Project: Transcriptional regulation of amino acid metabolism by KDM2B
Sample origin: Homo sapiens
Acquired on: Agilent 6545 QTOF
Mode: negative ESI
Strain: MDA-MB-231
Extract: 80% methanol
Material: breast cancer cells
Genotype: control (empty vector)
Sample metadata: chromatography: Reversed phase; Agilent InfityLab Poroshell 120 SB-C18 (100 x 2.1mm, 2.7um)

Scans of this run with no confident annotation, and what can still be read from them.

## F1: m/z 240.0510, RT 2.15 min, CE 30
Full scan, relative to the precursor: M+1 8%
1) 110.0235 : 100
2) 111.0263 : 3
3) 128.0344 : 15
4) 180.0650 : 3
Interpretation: C10H10NO6-; most likely C10H11NO6 as [M-H]-. No structure assigned. Estimated probability 0.82.
Peak formulas, by exact mass: 110.0235: C5H4NO2-; 128.0344: C5H6NO3-

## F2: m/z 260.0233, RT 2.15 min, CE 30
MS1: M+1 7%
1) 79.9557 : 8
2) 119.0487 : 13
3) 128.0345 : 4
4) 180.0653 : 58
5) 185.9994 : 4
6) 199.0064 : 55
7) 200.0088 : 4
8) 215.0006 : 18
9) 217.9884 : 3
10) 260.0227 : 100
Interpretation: Likely tyrosine O-sulfate, NC(Cc1ccc(OS(=O)(=O)O)cc1)C(=O)O (C9H11NO6S, [M-H]-). Estimated probability 0.78.
Peak formulas, by exact mass: 119.0487: C8H7O-; 128.0345: C5H6NO3-; 180.0653: C9H10NO3- (piece *Oc1ccc(CC(N)C(=O)O)cc1); 199.0064: C8H7O4S- (loss of CH3NO2); 215.0006: C8H7O5S- (loss of CH3NO); 260.0227: precursor
Structure candidates for C9H11NO6S [M-H]-, most likely first: tyrosine O-sulfate, NC(Cc1ccc(OS(=O)(=O)O)cc1)C(=O)O, p=0.78; other, p=0.22

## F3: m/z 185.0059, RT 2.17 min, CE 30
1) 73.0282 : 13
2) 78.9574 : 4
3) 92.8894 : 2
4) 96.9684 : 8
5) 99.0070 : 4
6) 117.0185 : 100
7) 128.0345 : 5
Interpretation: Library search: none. No confident formula.

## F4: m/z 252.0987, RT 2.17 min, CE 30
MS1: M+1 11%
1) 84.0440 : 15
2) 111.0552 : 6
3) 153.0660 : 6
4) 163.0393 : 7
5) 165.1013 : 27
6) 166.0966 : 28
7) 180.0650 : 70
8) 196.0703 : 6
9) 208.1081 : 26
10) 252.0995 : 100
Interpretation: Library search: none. No confident formula. Mass differences fit CO2 to 208.1081, C3H2O3 to 166.0966.

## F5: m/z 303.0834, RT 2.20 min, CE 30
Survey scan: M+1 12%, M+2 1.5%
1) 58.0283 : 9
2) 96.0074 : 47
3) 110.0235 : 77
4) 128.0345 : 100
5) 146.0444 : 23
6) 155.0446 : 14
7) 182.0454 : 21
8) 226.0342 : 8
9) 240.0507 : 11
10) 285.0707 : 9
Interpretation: [M-H]- of C11H16N2O8; probably spaglumic acid, CC(=O)NC(CC(=O)O)C(=O)NC(CCC(=O)O)C(=O)O or a near isomer. Class: Carboxylic acids and derivatives. Estimated probability 0.72.
Peak formulas, by exact mass: 96.0074: C4H2NO2-; 110.0235: C5H4NO2-; 128.0345: C5H6NO3-; 146.0444: C5H8NO4-; 155.0446: C6H7N2O3-; 182.0454: C8H8NO4-; 226.0342: C9H8NO6- (loss of C2H7NO2); 285.0707: C11H13N2O7- (loss of H2O)
Structure candidates for C11H16N2O8 [M-H]-, most likely first: spaglumic acid, CC(=O)NC(CC(=O)O)C(=O)NC(CCC(=O)O)C(=O)O, p=0.72; CC(=O)NC(CC(=O)NC(CCC(=O)O)C(=O)O)C(=O)O, p=0.15; other, p=0.13

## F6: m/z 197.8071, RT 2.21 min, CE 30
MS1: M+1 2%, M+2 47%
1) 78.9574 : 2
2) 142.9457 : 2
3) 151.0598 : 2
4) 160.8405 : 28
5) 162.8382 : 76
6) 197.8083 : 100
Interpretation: Likely inorganic or metal-containing ion. Estimated probability 0.80.

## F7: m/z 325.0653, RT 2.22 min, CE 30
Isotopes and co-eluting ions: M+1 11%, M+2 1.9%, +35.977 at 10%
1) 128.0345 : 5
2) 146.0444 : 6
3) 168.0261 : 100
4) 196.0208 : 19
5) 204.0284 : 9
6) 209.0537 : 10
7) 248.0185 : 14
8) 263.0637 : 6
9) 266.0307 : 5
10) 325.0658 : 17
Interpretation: Tentatively spaglumic acid, CC(=O)NC(CC(=O)O)C(=O)NC(CCC(=O)O)C(=O)O or a related isomer (C11H16N2O8, [M+Na-2H]-). Class: Carboxylic acids and derivatives. Another ion of the same compound would help confirm this. Estimated probability 0.67.
Peak formulas, by exact mass: 128.0345: C5H6NO3-; 146.0444: C5H8NO4-; 168.0261: C5H7NNaO4-; 196.0208: C6H7NNaO5-; 204.0284: C10H6NO4-; 209.0537: C7H10N2NaO4-; 248.0185: C11H6NO6- (loss of H8NNaO2); 263.0637: C10H12N2NaO5- (loss of CH2O3); 325.0658: precursor

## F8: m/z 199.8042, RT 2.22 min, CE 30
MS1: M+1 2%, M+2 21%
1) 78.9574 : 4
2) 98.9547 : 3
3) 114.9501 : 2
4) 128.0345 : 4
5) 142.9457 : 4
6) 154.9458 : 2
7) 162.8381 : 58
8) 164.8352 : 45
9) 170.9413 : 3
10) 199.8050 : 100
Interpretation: Likely inorganic or metal-containing ion. Estimated probability 0.80.

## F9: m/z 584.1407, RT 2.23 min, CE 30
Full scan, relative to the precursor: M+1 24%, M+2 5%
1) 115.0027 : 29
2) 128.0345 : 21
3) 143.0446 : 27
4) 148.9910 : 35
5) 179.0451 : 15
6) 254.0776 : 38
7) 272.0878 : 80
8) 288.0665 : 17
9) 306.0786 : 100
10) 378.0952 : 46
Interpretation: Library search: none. Formula candidates: C20H32N3O13P2- (86% of fragment height).

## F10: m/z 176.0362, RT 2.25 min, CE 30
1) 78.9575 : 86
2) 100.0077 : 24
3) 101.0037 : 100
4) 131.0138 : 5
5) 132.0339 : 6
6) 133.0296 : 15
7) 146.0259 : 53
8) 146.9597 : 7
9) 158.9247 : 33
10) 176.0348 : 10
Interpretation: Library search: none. No confident formula. Mass differences fit HNCO to 133.0296, C2H5NO2 to 101.0037.

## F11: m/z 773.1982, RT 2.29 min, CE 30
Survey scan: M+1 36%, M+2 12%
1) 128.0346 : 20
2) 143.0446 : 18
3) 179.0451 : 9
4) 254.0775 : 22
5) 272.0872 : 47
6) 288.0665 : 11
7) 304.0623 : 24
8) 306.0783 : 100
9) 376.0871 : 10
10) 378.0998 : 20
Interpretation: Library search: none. No confident formula.

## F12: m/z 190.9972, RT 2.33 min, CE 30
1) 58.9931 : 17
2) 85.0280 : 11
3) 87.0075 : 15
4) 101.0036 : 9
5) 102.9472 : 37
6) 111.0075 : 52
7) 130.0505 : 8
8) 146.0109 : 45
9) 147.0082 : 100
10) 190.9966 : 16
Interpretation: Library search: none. No confident formula.

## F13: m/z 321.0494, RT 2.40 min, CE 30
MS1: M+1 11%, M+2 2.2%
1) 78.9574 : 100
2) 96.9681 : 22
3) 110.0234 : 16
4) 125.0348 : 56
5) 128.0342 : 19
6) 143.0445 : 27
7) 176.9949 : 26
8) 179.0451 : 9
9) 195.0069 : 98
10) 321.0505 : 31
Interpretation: Ion formula C10H14N2O8P-; adduct and structure open. Estimated probability 1.00.
Peak formulas, by exact mass: 96.9681: H2O4P-; 110.0234: C5H4NO2-; 125.0348: C5H5N2O2-; 128.0342: C5H6NO3-; 143.0445: C5H7N2O3-; 176.9949: C5H6O5P-; 179.0451: C8H7N2O3-; 195.0069: C8H6NO3P-•; 321.0505: precursor

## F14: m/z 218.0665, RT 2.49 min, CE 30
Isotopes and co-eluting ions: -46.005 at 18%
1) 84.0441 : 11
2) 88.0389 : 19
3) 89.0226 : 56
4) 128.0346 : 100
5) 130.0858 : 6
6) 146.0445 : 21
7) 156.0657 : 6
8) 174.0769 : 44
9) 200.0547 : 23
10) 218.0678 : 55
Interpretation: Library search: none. No confident formula. Mass differences fit H2O to 200.0547, C5H7NO3 to 89.0226.

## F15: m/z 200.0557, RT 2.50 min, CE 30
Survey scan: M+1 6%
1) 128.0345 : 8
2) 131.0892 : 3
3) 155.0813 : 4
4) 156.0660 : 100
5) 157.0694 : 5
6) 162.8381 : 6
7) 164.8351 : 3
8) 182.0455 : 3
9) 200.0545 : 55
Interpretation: C8H10NO5-; most likely C8H13NO6 as [M-H-H2O]-. No structure assigned. Class: Carboxylic acids and derivatives. Another ion of the same compound would help confirm this. Estimated probability 0.84.
Peak formulas, by exact mass: 128.0345: C5H6NO3- (loss of C3H4O2); 156.0660: C7H10NO3- (loss of CO2); 200.0545: precursor

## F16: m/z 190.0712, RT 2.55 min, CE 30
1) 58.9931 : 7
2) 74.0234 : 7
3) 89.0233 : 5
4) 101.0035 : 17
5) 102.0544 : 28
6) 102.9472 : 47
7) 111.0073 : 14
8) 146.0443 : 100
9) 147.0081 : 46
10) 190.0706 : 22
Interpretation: C7H12NO5-; most likely C7H13NO5 as [M-H]-. No structure assigned. Class: Carboxylic acids and derivatives. Estimated probability 0.84.
Peak formulas, by exact mass: 74.0234: C2H4NO2-; 89.0233: C3H5O3-; 102.0544: C4H8NO2- (loss of C3H4O3); 111.0073: C5H3O3- (loss of C2H9NO2); 146.0443: C5H8NO4- (loss of C2H4O); 190.0706: precursor

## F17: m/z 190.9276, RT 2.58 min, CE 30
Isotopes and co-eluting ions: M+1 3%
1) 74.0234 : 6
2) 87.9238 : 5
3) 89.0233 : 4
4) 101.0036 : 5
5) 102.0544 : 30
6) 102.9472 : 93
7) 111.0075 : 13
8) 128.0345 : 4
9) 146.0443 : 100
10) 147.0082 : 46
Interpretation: Likely inorganic or metal-containing ion. A better scan would help confirm this. Estimated probability 0.78.

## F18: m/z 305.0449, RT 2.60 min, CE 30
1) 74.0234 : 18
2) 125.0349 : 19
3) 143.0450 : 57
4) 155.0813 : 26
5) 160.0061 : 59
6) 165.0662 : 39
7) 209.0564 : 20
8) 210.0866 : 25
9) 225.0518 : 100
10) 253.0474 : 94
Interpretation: Best ion formula, uncertain: C10H13N2O7S-.

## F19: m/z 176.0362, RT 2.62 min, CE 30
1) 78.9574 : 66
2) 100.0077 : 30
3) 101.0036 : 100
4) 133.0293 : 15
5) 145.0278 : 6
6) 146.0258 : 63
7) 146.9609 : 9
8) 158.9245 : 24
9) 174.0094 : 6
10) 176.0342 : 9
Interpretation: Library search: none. No confident formula. Mass differences fit HNCO to 133.0293, C2H5NO2 to 101.0036.

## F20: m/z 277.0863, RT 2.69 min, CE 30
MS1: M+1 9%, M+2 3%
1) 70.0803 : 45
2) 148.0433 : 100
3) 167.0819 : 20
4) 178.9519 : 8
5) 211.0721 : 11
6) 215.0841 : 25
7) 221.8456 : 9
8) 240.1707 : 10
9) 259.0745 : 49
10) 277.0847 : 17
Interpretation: [M-H]- of C10H18N2O5S; probably gamma-Glutamylmethionine, CSCCC(NC(=O)CCC(N)C(=O)O)C(=O)O or a near isomer. Class: Carboxylic acids and derivatives. Estimated probability 0.78.
Peak formulas, by exact mass: 148.0433: C5H10NO2S-; 167.0819: C8H11N2O2-; 215.0841: C9H15N2O2S- (loss of CH2O3); 259.0745: C10H15N2O4S- (loss of H2O); 277.0847: precursor
Structure candidates for C10H18N2O5S [M-H]-, most likely first: Glu-Met, CSCCC(NC(=O)C(N)CCC(=O)O)C(=O)O, p=0.30; gamma-Glutamylmethionine, CSCCC(NC(=O)CCC(N)C(=O)O)C(=O)O, p=0.24; other, p=0.46

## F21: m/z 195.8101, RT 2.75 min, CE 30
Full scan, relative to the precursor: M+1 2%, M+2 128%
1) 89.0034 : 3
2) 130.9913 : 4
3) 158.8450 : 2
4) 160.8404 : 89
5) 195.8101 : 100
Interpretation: Likely inorganic or metal-containing ion. Estimated probability 0.80.

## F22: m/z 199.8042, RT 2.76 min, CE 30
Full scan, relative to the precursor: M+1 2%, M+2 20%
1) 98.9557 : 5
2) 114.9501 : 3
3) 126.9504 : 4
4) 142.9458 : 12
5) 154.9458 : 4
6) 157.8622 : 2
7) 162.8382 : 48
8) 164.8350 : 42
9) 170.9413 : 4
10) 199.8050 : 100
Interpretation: Likely inorganic or metal-containing ion. Estimated probability 0.80.

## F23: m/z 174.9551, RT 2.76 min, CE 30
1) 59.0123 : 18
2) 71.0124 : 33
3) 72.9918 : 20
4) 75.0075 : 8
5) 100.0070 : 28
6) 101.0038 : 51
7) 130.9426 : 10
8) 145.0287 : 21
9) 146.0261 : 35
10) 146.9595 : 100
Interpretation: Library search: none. No confident formula. Mass differences fit CO to 146.9595.

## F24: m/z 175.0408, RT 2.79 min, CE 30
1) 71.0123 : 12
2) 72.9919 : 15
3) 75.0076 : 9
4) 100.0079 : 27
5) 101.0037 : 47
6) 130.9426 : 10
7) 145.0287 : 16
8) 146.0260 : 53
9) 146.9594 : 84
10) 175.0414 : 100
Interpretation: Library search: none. No confident formula. Mass differences fit CH2O to 145.0287, C2H5NO2 to 100.0079.

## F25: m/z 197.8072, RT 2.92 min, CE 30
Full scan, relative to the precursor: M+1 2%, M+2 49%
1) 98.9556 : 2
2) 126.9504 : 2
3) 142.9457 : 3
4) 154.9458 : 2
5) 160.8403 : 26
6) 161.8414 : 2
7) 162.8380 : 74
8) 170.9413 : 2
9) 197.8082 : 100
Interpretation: Likely inorganic or metal-containing ion. Estimated probability 0.80.

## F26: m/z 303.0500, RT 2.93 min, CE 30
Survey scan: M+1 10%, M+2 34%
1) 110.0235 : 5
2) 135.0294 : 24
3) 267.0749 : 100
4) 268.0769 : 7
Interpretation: Ion formula C10H12ClN4O5-; adduct and structure open. Another ion of the same compound would help confirm this.

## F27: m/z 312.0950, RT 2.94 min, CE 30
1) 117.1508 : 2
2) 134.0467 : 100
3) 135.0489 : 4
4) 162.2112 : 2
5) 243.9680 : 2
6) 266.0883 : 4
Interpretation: Likely Adenosine, Nc1ncnc2c1ncn2C1OC(CO)C(O)C1O (C10H13N5O4, [M+HCOO]-). Class: Purine nucleosides. Estimated probability 0.82.
Peak formulas, by exact mass: 134.0467: C5H4N5- deprotonated adenine; 266.0883: C10H12N5O4- (loss of CH2O2)
Structure candidates for C10H13N5O4 [M+HCOO]-, most likely first: Adenosine, Nc1ncnc2c1ncn2C1OC(CO)C(O)C1O, p=0.82; other, p=0.18

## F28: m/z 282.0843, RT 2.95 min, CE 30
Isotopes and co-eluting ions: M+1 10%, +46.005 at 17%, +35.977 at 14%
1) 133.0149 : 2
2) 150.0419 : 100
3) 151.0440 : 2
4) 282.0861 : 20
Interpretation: Tentatively Guanosine, Nc1nc2c(ncn2C2OC(CO)C(O)C2O)c(=O)[nH]1 (C10H13N5O5, [M-H]-). Class: Purine nucleosides. Estimated probability 0.65.
Peak formulas, by exact mass: 150.0419: C5H4N5O-
Structure candidates for C10H13N5O5 [M-H]-, most likely first: Guanosine, Nc1nc2c(ncn2C2OC(CO)C(O)C2O)c(=O)[nH]1, p=0.65; Crotonoside, Nc1nc(O)nc2c1ncn2C1OC(CO)C(O)C1O, p=0.06; other, p=0.29

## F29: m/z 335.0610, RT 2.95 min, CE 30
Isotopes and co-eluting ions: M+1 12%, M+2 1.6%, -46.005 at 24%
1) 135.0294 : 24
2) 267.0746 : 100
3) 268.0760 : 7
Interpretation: Ion formula C11H12N4NaO7-; adduct and structure open. Another ion of the same compound would help confirm this.

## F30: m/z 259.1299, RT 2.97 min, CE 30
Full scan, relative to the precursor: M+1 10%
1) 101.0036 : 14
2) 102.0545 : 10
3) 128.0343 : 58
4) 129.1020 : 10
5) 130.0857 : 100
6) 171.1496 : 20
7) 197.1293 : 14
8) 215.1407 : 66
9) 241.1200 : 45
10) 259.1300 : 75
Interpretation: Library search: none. No confident formula. Mass differences fit C5H7NO3 to 130.0857.

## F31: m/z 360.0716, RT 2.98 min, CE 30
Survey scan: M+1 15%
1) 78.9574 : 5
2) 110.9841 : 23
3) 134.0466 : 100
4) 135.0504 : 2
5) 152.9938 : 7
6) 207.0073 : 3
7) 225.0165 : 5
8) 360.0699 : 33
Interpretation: Likely COP(=O)(O)OCC1OC(n2cnc3c(N)ncnc32)C(O)C1O (C11H16N5O7P, [M-H]-). Class: Purine nucleotides. Estimated probability 0.72.
Peak formulas, by exact mass: 110.9841: CH4O4P-; 134.0466: C5H4N5- deprotonated adenine; 225.0165: C7H6N4O3P-; 360.0699: precursor
Structure candidates for C11H16N5O7P [M-H]-, most likely first: COP(=O)(O)OCC1OC(n2cnc3c(N)ncnc32)C(O)C1O, p=0.72; COP(=O)(O)OC1C(CO)OC(n2cnc3c(N)ncnc32)C1O, p=0.03; other, p=0.25

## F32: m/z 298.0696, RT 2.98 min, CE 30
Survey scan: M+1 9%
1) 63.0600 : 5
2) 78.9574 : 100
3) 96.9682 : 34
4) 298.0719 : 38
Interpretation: C9H17NO8P-; most likely C9H18NO8P as [M-H]-. No structure assigned. Some main peaks are unassigned, so the spectrum may be mixed.

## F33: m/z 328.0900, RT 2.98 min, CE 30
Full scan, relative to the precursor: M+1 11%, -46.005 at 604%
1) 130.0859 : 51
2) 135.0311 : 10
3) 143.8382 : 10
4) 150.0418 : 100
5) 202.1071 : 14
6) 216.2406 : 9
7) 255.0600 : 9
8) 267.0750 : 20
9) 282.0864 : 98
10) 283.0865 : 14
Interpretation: Ion formula C11H14N5O7-; adduct and structure open.

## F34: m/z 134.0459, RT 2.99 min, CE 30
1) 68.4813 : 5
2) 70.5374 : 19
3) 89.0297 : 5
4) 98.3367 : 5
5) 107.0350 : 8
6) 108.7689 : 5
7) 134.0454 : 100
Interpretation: Best ion formula, uncertain: C4H8NO4-. A better scan would help confirm this.
